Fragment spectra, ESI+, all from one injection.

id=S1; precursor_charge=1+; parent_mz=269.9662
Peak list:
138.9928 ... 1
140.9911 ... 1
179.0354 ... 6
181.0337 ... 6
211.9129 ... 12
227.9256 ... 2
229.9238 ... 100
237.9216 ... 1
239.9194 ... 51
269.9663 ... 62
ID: Reads as inorganic or metal-containing ion. RT = 89 s

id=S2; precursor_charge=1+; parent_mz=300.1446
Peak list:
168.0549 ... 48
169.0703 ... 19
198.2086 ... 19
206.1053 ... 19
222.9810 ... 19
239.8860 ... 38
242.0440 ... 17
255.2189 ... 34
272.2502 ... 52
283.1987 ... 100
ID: Unknown. RT = 95 s

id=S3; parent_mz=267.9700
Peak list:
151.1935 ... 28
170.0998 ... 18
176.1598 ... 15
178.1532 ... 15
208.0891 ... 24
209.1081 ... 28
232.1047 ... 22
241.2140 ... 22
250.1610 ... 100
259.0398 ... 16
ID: Reads as inorganic or metal-containing ion. This scan alone may not settle the call. RT = 194 s

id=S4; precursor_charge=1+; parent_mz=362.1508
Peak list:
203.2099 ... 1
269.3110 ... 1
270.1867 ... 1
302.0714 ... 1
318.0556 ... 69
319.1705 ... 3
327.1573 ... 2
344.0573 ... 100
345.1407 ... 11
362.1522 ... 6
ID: Ion formula probably C18H21FN3O4+. Much of the strong signal is not assigned to this ion. RT = 290 s

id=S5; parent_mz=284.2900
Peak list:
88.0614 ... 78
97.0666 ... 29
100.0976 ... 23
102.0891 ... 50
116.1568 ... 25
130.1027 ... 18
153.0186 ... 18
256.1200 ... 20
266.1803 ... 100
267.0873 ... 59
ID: Unassigned. RT = 677 s

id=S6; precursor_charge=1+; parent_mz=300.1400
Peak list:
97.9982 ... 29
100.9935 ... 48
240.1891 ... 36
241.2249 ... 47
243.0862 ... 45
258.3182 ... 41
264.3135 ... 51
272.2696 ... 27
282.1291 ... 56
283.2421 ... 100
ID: Losses from the precursor: H2O to 282.1291. RT = 877 s

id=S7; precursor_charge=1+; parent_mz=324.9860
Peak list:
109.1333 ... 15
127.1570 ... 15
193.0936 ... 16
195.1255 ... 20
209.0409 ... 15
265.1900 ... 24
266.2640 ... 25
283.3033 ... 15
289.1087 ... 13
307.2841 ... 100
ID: Unassigned. RT = 970 s

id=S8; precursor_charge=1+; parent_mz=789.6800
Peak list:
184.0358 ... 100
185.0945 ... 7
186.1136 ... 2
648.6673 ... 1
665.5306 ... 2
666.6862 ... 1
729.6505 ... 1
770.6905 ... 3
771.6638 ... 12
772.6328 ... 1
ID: Ion formula probably C45H94N2O6P+. This scan alone may not settle the call. RT = 1425 s

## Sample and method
Organism or sample type: Homo sapiens
Mass spectrometer: LTQ Velos ETD
Sample: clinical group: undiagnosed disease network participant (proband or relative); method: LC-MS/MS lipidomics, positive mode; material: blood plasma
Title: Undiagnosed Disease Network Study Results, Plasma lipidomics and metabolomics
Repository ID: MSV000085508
